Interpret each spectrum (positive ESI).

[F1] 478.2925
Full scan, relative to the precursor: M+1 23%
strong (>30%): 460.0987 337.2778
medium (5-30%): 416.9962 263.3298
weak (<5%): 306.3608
Tentative composition C23H45NO7P+. Much of the strong signal is not assigned to this ion. Elutes at 40.3 min. CE 35.

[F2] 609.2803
strong (>30%): 397.1686 448.2456
medium (5-30%): 577.3028 398.2498 395.2212 195.0786 [C14H11O+] 449.2478 365.1898 436.1075 368.1030 236.1165 578.3316
weak (<5%): 366.3293 174.0864
Tentatively Reserpine, COC(=O)C1C2CC3c4[nH]c5cc(OC)ccc5c4CCN3CC2CC(OC(=O)c2cc(OC)c(OC)c(OC)c2)C1OC (C33H40N2O9, [M+H]+). A better scan would help confirm this. Elutes at 40.4 min. CE 35.
Ranked candidates for C33H40N2O9 [M+H]+: Reserpine, COC(=O)C1C2CC3c4[nH]c5cc(OC)ccc5c4CCN3CC2CC(OC(=O)c2cc(OC)c(OC)c(OC)c2)C1OC (0.51) | Methoserpidine, COC(=O)C1C2CC3c4[nH]c5ccc(OC)cc5c4CCN3CC2CC(OC(=O)c2cc(OC)c(OC)c(OC)c2)C1OC (0.10) | not listed (0.39)

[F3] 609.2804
strong (>30%): 397.1978 448.1827
medium (5-30%): 398.2861 [C29H36N+] 577.2583 [C32H37N2O8+ (CH4O lost)] 449.2320 195.0547 [C12H7N2O+] 395.2925 365.2058 [C19H29N2O5+] 436.1381 [C24H22NO7+ (C9H19NO2 lost)] 368.2145 236.1382 578.2870
weak (<5%): 366.1956 437.2451
Likely Reserpine, COC(=O)C1C2CC3c4[nH]c5cc(OC)ccc5c4CCN3CC2CC(OC(=O)c2cc(OC)c(OC)c(OC)c2)C1OC or a close isomer (C33H40N2O9, [M+H]+). A better scan would help confirm this. Elutes at 40.4 min. CE 35.
Ranked candidates for C33H40N2O9 [M+H]+: Reserpine, COC(=O)C1C2CC3c4[nH]c5cc(OC)ccc5c4CCN3CC2CC(OC(=O)c2cc(OC)c(OC)c(OC)c2)C1OC (0.40) | Methoserpidine, COC(=O)C1C2CC3c4[nH]c5ccc(OC)cc5c4CCN3CC2CC(OC(=O)c2cc(OC)c(OC)c(OC)c2)C1OC (0.17) | not listed (0.43)

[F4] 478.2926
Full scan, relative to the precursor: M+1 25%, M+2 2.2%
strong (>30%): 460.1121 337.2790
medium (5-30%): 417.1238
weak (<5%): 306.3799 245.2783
Tentative composition C23H45NO7P+. Much of the strong signal is not assigned to this ion. Elutes at 40.4 min. CE 35.

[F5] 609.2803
strong (>30%): 397.1920 448.2310
medium (5-30%): 577.2229 398.2300 449.3266 195.1015 [C11H15O3+] 395.2292 436.1475 365.2134 368.1573 236.1251 578.2597 366.2609
weak (<5%): 592.2192
Tentatively Reserpine, COC(=O)C1C2CC3c4[nH]c5cc(OC)ccc5c4CCN3CC2CC(OC(=O)c2cc(OC)c(OC)c(OC)c2)C1OC (C33H40N2O9, [M+H]+). A better scan would help confirm this. Elutes at 40.4 min. CE 35.
Ranked candidates for C33H40N2O9 [M+H]+: Reserpine, COC(=O)C1C2CC3c4[nH]c5cc(OC)ccc5c4CCN3CC2CC(OC(=O)c2cc(OC)c(OC)c(OC)c2)C1OC (0.50) | Methoserpidine, COC(=O)C1C2CC3c4[nH]c5ccc(OC)cc5c4CCN3CC2CC(OC(=O)c2cc(OC)c(OC)c(OC)c2)C1OC (0.10) | not listed (0.40)

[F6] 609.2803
strong (>30%): 397.2030 [C24H29O5+] 448.2206
medium (5-30%): 449.2185 577.2424 398.2731 195.0678 395.2393 365.2310 436.1002 [C23H18NO8+ (C10H23NO lost)] 368.1611 236.1651 [C14H22NO2+] 578.3638
weak (<5%): 366.2900 174.1870
Tentatively Reserpine, COC(=O)C1C2CC3c4[nH]c5cc(OC)ccc5c4CCN3CC2CC(OC(=O)c2cc(OC)c(OC)c(OC)c2)C1OC (C33H40N2O9, [M+H]+). A better scan would help confirm this. Elutes at 40.4 min. CE 35.
Ranked candidates for C33H40N2O9 [M+H]+: Reserpine, COC(=O)C1C2CC3c4[nH]c5cc(OC)ccc5c4CCN3CC2CC(OC(=O)c2cc(OC)c(OC)c(OC)c2)C1OC (0.51) | Methoserpidine, COC(=O)C1C2CC3c4[nH]c5ccc(OC)cc5c4CCN3CC2CC(OC(=O)c2cc(OC)c(OC)c(OC)c2)C1OC (0.19) | not listed (0.30)

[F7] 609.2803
strong (>30%): 397.1829 448.2225
medium (5-30%): 577.3098 398.2240 449.2321 195.0652 [C10H11O4+] 436.1017 [C23H18NO8+ (C10H23NO lost)] 395.2083 365.1308 [C17H21N2O7+] 368.1608 236.0918 [C12H14NO4+] 578.3843
weak (<5%): 366.2040 592.2214
Tentatively Reserpine, COC(=O)C1C2CC3c4[nH]c5cc(OC)ccc5c4CCN3CC2CC(OC(=O)c2cc(OC)c(OC)c(OC)c2)C1OC (C33H40N2O9, [M+H]+). A better scan would help confirm this. Elutes at 40.5 min. CE 35.
Ranked candidates for C33H40N2O9 [M+H]+: Reserpine, COC(=O)C1C2CC3c4[nH]c5cc(OC)ccc5c4CCN3CC2CC(OC(=O)c2cc(OC)c(OC)c(OC)c2)C1OC (0.52) | Methoserpidine, COC(=O)C1C2CC3c4[nH]c5ccc(OC)cc5c4CCN3CC2CC(OC(=O)c2cc(OC)c(OC)c(OC)c2)C1OC (0.17) | not listed (0.31)

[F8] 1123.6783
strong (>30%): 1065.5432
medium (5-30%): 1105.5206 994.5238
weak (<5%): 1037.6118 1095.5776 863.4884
Tentative composition C60H92N8NaO11+. A better scan would help confirm this. Much of the strong signal is not assigned to this ion. Elutes at 40.5 min. CE 35.

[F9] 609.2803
strong (>30%): 397.1995 448.1713
medium (5-30%): 398.2490 [C28H32NO+] 577.2120 449.2067 195.0885 365.2104 395.2332 436.1295 368.1630 [C25H22NO2+] 236.1338 578.2679
weak (<5%): 592.2964 366.3261
Tentatively Reserpine, COC(=O)C1C2CC3c4[nH]c5cc(OC)ccc5c4CCN3CC2CC(OC(=O)c2cc(OC)c(OC)c(OC)c2)C1OC (C33H40N2O9, [M+H]+). A better scan would help confirm this. Elutes at 40.5 min. CE 35.
Ranked candidates for C33H40N2O9 [M+H]+: Reserpine, COC(=O)C1C2CC3c4[nH]c5cc(OC)ccc5c4CCN3CC2CC(OC(=O)c2cc(OC)c(OC)c(OC)c2)C1OC (0.51) | Methoserpidine, COC(=O)C1C2CC3c4[nH]c5ccc(OC)cc5c4CCN3CC2CC(OC(=O)c2cc(OC)c(OC)c(OC)c2)C1OC (0.16) | not listed (0.33)

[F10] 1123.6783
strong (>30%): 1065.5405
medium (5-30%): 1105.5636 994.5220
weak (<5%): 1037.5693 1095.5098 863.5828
Tentative composition C60H92N8NaO11+. A better scan would help confirm this. Much of the strong signal is not assigned to this ion. Elutes at 40.5 min. CE 35.

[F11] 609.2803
strong (>30%): 397.1605 [C18H25N2O8+] 448.2281 [C31H30NO2+ (C2H11NO7 lost)]
medium (5-30%): 577.2416 398.2817 449.2304 395.2050 195.0647 [C10H11O4+] 436.1336 365.1460 368.1489 [C21H22NO5+] 236.1205 578.2505
weak (<5%): 366.2389 174.0893
[M+H]+ of C33H40N2O9; a weak lead is Reserpine, COC(=O)C1C2CC3c4[nH]c5cc(OC)ccc5c4CCN3CC2CC(OC(=O)c2cc(OC)c(OC)c(OC)c2)C1OC or something close to it. Elutes at 40.5 min. CE 35.
Ranked candidates for C33H40N2O9 [M+H]+: Reserpine, COC(=O)C1C2CC3c4[nH]c5cc(OC)ccc5c4CCN3CC2CC(OC(=O)c2cc(OC)c(OC)c(OC)c2)C1OC (0.32) | Methoserpidine, COC(=O)C1C2CC3c4[nH]c5ccc(OC)cc5c4CCN3CC2CC(OC(=O)c2cc(OC)c(OC)c(OC)c2)C1OC (0.05) | not listed (0.63)

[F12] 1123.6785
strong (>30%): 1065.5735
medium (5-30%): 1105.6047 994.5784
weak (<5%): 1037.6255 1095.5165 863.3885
Tentative composition C60H92N8NaO11+. A better scan would help confirm this. Much of the strong signal is not assigned to this ion. Elutes at 40.5 min. CE 35.

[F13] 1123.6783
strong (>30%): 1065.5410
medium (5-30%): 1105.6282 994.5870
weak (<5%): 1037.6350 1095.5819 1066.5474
Tentative composition C60H92N8NaO11+. A better scan would help confirm this. Much of the strong signal is not assigned to this ion. Elutes at 40.6 min. CE 35.

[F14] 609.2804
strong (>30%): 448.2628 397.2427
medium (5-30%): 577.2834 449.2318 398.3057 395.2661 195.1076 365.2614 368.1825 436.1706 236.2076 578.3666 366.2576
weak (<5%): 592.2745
Tentative composition C33H41N2O9+. A better scan would help confirm this. Elutes at 40.6 min. CE 35.

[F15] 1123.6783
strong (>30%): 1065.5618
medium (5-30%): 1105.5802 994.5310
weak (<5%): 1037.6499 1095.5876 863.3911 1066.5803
Tentative composition C60H92N8NaO11+. A better scan would help confirm this. Much of the strong signal is not assigned to this ion. Elutes at 40.6 min. CE 35.

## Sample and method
Source given for the study: Cucurbita maxima
Instrument: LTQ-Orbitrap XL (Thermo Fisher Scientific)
This injection: isolate: KDRI2022_SE67_CM0001; organism: Cucurbita maxima; treatment: boiled; tissue: fruit
Study: LC-MS analysis of boiled squash
